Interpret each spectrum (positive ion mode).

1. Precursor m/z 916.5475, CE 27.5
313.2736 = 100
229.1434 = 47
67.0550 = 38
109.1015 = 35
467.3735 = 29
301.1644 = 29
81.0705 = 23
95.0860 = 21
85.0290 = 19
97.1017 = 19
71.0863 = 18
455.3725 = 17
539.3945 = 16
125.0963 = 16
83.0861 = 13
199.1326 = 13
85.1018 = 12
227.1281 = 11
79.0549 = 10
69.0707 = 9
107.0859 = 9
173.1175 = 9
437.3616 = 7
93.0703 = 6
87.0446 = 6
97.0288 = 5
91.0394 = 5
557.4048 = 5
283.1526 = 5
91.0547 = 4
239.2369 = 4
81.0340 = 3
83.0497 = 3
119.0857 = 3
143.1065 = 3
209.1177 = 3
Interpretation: By mass alone: 173.1175 C9H17O3+, 125.0963 C8H13O+, 109.1015 C8H13+, 107.0859 C8H11+, 97.1017 C7H13+, 95.0860 C7H11+, 93.0703 C7H9+, 87.0446 C4H7O2+, 83.0861 C6H11+. No formula scored well. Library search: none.

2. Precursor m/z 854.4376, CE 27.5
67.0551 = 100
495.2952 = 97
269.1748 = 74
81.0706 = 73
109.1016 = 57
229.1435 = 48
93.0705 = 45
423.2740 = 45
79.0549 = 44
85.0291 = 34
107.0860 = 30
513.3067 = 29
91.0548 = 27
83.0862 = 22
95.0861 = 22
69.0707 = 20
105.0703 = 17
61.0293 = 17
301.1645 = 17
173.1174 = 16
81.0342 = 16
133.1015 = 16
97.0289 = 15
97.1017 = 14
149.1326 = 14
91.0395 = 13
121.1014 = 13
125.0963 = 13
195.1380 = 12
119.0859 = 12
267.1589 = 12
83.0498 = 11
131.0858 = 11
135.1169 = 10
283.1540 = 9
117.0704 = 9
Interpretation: By mass alone: 173.1174 C9H17O3+, 149.1326 C11H17+, 135.1169 C10H15+, 133.1015 C10H13+, 131.0858 C10H11+, 125.0963 C8H13O+, 121.1014 C9H13+, 119.0859 C9H11+, 117.0704 C9H9+, 109.1016 C8H13+, 107.0860 C8H11+, 105.0703 C8H9+, 97.1017 C7H13+, 97.0289 C5H5O2+, 95.0861 C7H11+, 93.0705 C7H9+, 91.0548 C7H7+, 91.0395 C3H7O3+. No formula scored well. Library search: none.

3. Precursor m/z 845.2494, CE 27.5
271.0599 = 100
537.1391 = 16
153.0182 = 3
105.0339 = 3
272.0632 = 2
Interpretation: C40H45O20+; most likely C40H44O20 as [M+H]+. No structure assigned.
Annotated peaks: 271.0599 = C15H11O5+ | 537.1391 = C28H25O11+
Candidates for C40H44O20 [M+H]+, with the chance of each: CC1OC(OCC2OC(Oc3cc(O)c4c(=O)cc(-c5ccc(O)cc5)oc4c3)C(OC3OC(COC(=O)c4ccccc4)C(O)C(O)C3O)C(O)C2O)C(O)C(O)C1O (in silico): 0.06 | CC1OC(OC2C(Oc3cc(O)c4c(=O)cc(-c5ccc(O)cc5)oc4c3)OC(CO)C(O)C2O)C(O)C(O)C1OC1OC(COC(=O)c2ccccc2)C(O)C(O)C1O (in silico): 0.05 | something else: 0.89

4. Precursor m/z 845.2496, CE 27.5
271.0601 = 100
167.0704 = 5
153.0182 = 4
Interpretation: Tentative composition C40H45O20+.
Annotated peaks: 167.0704 = C9H11O3+ | 271.0601 = C15H11O5+

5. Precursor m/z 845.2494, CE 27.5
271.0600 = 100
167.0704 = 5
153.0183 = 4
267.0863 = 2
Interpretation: Tentative composition C40H45O20+.
Annotated peaks: 153.0183 = C7H5O4+ | 167.0704 = C9H11O3+ | 271.0600 = C15H11O5+

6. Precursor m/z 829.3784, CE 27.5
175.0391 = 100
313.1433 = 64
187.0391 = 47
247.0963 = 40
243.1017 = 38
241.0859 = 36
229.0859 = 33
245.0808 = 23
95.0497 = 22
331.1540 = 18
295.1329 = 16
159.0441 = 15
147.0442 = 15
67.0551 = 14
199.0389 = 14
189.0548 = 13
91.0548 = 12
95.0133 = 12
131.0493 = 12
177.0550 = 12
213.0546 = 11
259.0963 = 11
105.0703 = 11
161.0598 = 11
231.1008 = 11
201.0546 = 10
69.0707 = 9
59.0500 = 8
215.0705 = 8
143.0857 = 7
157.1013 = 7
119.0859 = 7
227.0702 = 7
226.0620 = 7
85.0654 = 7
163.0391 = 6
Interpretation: By mass alone: 157.1013 C12H13+, 143.0857 C11H11+, 119.0859 C9H11+, 105.0703 C8H9+, 95.0497 C6H7O+, 95.0133 C5H3O2+, 91.0548 C7H7+. No formula scored well. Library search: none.

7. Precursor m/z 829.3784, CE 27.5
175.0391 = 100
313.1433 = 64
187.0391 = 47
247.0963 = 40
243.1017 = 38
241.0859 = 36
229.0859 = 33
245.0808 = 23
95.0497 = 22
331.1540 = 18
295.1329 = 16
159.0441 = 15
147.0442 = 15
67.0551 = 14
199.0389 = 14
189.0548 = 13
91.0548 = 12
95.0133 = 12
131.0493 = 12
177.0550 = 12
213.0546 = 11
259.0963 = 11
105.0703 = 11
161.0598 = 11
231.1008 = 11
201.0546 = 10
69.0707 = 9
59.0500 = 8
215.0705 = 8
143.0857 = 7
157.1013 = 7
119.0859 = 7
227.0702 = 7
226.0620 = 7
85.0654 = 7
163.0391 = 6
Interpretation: By mass alone: 157.1013 C12H13+, 143.0857 C11H11+, 119.0859 C9H11+, 105.0703 C8H9+, 95.0497 C6H7O+, 95.0133 C5H3O2+, 91.0548 C7H7+. No formula scored well. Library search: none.

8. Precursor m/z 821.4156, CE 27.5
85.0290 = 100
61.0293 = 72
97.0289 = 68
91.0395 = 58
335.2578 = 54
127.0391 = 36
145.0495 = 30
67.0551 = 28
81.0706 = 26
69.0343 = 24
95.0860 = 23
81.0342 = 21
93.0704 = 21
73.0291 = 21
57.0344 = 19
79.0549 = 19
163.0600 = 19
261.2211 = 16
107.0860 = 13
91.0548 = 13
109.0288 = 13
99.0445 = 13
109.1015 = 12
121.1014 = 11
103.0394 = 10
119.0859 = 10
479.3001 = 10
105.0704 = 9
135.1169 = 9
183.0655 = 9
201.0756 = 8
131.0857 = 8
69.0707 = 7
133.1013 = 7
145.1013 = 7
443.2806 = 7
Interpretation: Tentative composition C39H65O18+.
Annotated peaks: 57.0344 = C3H5O+ | 61.0293 = C2H5O2+ | 67.0551 = C5H7+ | 69.0343 = C4H5O+ | 69.0707 = C5H9+ | 73.0291 = C3H5O2+ | 79.0549 = C6H7+ | 81.0342 = C5H5O+ | 81.0706 = C6H9+ | 85.0290 = C4H5O2+ | 91.0395 = C3H7O3+ | 91.0548 = C7H7+ | 93.0704 = C7H9+ | 95.0860 = C7H11+ | 97.0289 = C5H5O2+ | 99.0445 = C5H7O2+ | 103.0394 = C4H7O3+ | 105.0704 = C8H9+ | 107.0860 = C8H11+ | 109.0288 = C6H5O2+ | 109.1015 = C8H13+ | 119.0859 = C9H11+ | 121.1014 = C9H13+ | 127.0391 = C6H7O3+ | 131.0857 = C10H11+ | 133.1013 = C10H13+ | 135.1169 = C10H15+ | 145.0495 = C6H9O4+ | 145.1013 = C11H13+ | 163.0600 = C6H11O5+ | 183.0655 = C9H11O4+ | 201.0756 = C9H13O5+ | 261.2211 = C18H29O+ | 335.2578 = C21H35O3+ | 443.2806 = C27H39O5+ | 479.3001 = C27H43O7+

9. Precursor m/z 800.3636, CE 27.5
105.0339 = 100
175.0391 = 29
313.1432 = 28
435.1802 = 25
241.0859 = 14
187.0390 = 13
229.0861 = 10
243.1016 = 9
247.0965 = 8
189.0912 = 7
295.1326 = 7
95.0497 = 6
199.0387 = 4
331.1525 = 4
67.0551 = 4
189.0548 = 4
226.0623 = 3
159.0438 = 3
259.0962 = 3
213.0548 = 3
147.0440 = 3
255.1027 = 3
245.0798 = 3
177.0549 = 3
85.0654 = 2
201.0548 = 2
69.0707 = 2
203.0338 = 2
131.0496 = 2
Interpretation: C45H54NO12+; most likely C45H50O12 as [M+NH4]+. No structure assigned.
Annotated peaks: 95.0497 = C6H7O+ | 105.0339 = C7H5O+ | 175.0391 = C10H7O3+ | 187.0390 = C11H7O3+ | 189.0912 = C12H13O2+ | 199.0387 = C12H7O3+ | 229.0861 = C14H13O3+ | 241.0859 = C15H13O3+ | 243.1016 = C15H15O3+ | 247.0965 = C14H15O4+ | 295.1326 = C19H19O3+ | 313.1432 = C19H21O4+ | 435.1802 = C26H27O6+

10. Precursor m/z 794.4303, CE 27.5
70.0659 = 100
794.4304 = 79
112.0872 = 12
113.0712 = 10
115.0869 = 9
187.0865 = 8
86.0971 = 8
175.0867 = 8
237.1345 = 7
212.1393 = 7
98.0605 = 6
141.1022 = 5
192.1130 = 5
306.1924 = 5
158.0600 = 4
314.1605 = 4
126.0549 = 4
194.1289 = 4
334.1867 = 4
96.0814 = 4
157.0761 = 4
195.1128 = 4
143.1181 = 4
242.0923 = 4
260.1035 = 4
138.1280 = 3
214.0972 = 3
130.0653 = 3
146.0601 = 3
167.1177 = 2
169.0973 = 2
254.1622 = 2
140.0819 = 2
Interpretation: By mass alone: 141.1022 C7H13N2O+, 115.0869 C5H11N2O+, 113.0712 C5H9N2O+, 112.0872 C5H10N3+, 98.0605 C5H8NO+. No formula scored well. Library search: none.

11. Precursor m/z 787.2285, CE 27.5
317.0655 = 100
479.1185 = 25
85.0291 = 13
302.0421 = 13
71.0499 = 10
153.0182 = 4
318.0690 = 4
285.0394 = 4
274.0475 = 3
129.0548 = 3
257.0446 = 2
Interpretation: [M+H]+ of C34H42O21; a weak lead is COc1cc(-c2oc3cc(OC4OC(COC5OC(C)C(O)C(O)C5O)C(O)C(O)C4O)cc(O)c3c(=O)c2OC2OC(CO)C(O)C(O)C2O)ccc1O or something close to it. Class: Flavonoids.
Annotated peaks: 71.0499 = C4H7O+ | 85.0291 = C4H5O2+ | 302.0421 = C15H10O7+• | 317.0655 = C16H13O7+ | 479.1185 = C22H23O12+
Candidates for C34H42O21 [M+H]+, with the chance of each: COc1cc(-c2oc3cc(OC4OC(CO)C(O)C(O)C4O)cc(O)c3c(=O)c2OC2OC(COC3OC(C)C(O)C(O)C3O)C(O)C(O)C2O)ccc1O: 0.12 | COc1cc(-c2oc3cc(OC4OC(CO)C(O)C(O)C4O)cc(O)c3c(=O)c2OC2OC(CO)C(O)C(O)C2OC2OC(C)C(O)C(O)C2O)ccc1O: 0.06 | COc1cc(-c2oc3cc(OC4OC(COC5OC(C)C(O)C(O)C5O)C(O)C(O)C4O)cc(O)c3c(=O)c2OC2OC(CO)C(O)C(O)C2O)ccc1O: 0.05 | COc1ccc(-c2oc3cc(OC4OC(CO)C(O)C(O)C4O)cc(O)c3c(=O)c2OC2OC(COC3OC(C)C(O)C(O)C3O)C(O)C(O)C2O)cc1O: 0.05 | something else: 0.72

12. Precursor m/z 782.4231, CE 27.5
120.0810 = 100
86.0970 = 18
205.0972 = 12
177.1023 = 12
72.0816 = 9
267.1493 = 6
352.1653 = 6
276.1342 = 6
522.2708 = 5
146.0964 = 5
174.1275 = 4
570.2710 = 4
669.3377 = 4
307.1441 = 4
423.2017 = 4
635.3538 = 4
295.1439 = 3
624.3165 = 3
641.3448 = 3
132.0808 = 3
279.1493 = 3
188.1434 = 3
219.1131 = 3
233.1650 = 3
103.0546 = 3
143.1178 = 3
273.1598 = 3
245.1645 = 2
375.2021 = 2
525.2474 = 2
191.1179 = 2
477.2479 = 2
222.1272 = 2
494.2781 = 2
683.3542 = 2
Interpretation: C43H56N7O7+; most likely C43H55N7O7 as [M+H]+. No structure assigned. Class: Carboxylic acids and derivatives.
Annotated peaks: 72.0816 = C4H10N+ | 86.0970 = C5H12N+ | 120.0810 = C8H10N+ | 146.0964 = C10H12N+ | 174.1275 = C12H16N+ | 177.1023 = C10H13N2O+ | 205.0972 = C11H13N2O2+ | 267.1493 = C17H19N2O+ | 276.1342 = C14H18N3O3+ | 307.1441 = C19H19N2O2+ | 352.1653 = C20H22N3O3+ | 522.2708 = C28H36N5O5+ | 570.2710 = C32H36N5O5+

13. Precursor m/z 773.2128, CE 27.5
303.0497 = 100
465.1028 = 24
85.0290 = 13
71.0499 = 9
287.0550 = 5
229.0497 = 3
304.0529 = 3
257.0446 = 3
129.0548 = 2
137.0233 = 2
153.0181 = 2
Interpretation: C33H41O21+; most likely C33H40O21 as [M+H]+. No structure assigned.
Annotated peaks: 71.0499 = C4H7O+ | 85.0290 = C4H5O2+ | 287.0550 = C15H11O6+ | 303.0497 = C15H11O7+ | 465.1028 = C21H21O12+
Candidates for C33H40O21 [M+H]+, with the chance of each: CC1OC(OC2C(Oc3c(-c4ccc(O)c(O)c4)oc4cc(OC5OC(CO)C(O)C(O)C5O)cc(O)c4c3=O)OC(CO)C(O)C2O)C(O)C(O)C1O: 0.08 | CC1OC(OCC2OC(Oc3c(-c4ccc(O)cc4)oc4cc(O)c(OC5OC(CO)C(O)C(O)C5O)c(O)c4c3=O)C(O)C(O)C2O)C(O)C(O)C1O: 0.04 | CC1OC(OCC2OC(Oc3cc(O)c4c(=O)c(OC5OC(CO)C(O)C(O)C5O)c(-c5ccc(O)c(O)c5)oc4c3)C(O)C(O)C2O)C(O)C(O)C1O: 0.03 | something else: 0.85

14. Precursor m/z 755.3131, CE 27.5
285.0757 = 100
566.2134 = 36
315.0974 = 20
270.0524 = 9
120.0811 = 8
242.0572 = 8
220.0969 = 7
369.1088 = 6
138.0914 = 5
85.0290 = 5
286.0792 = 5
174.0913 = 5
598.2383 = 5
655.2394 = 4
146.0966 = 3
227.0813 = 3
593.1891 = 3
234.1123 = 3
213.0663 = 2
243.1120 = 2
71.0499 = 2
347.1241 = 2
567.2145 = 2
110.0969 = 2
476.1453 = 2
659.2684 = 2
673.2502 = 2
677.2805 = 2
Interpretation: By mass alone: 138.0914 C8H12NO+, 120.0811 C8H10N+, 85.0290 C4H5O2+. No formula scored well. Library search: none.

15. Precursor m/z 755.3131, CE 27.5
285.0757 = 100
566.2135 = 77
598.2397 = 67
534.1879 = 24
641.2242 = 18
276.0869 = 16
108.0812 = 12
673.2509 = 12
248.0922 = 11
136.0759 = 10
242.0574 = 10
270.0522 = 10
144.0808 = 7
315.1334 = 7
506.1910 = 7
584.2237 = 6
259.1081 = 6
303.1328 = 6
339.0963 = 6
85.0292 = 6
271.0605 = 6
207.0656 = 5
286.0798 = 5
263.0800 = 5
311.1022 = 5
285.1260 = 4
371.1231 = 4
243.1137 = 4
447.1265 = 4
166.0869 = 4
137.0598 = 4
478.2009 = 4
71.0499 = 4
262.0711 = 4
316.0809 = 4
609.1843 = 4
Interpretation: By mass alone: 144.0808 C10H10N+, 136.0759 C8H10NO+, 108.0812 C7H10N+. Ranked ion formulas (unconfirmed): C37H47N4O13+ 0.08. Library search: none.

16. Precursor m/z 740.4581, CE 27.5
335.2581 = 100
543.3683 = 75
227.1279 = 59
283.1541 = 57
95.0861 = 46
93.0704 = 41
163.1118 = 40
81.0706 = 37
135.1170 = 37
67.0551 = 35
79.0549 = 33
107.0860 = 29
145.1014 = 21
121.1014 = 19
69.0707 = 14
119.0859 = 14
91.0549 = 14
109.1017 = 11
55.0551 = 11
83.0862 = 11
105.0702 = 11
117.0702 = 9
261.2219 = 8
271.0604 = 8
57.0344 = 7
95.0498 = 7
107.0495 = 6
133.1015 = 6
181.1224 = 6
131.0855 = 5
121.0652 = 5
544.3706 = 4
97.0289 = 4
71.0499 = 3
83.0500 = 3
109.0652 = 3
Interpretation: Tentative composition C39H66NO12+.
Annotated peaks: 55.0551 = C4H7+ | 57.0344 = C3H5O+ | 67.0551 = C5H7+ | 69.0707 = C5H9+ | 79.0549 = C6H7+ | 81.0706 = C6H9+ | 83.0862 = C6H11+ | 91.0549 = C7H7+ | 93.0704 = C7H9+ | 95.0498 = C6H7O+ | 95.0861 = C7H11+ | 105.0702 = C8H9+ | 107.0495 = C7H7O+ | 107.0860 = C8H11+ | 109.1017 = C8H13+ | 117.0702 = C9H9+ | 119.0859 = C9H11+ | 121.0652 = C8H9O+ | 121.1014 = C9H13+ | 131.0855 = C10H11+ | 133.1015 = C10H13+ | 135.1170 = C10H15+ | 145.1014 = C11H13+ | 163.1118 = C11H15O+ | 181.1224 = C11H17O2+ | 227.1279 = C12H19O4+ | 261.2219 = C18H29O+ | 271.0604 = C15H11O5+ | 283.1541 = C15H23O5+ | 335.2581 = C21H35O3+ | 543.3683 = C33H51O6+

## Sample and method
Species named by the depositors: Citrus trifoliata
MS platform: Q Exactive
Study: Reference metabolome of Citrus trifoliata, several tissues, redundant spectra removed
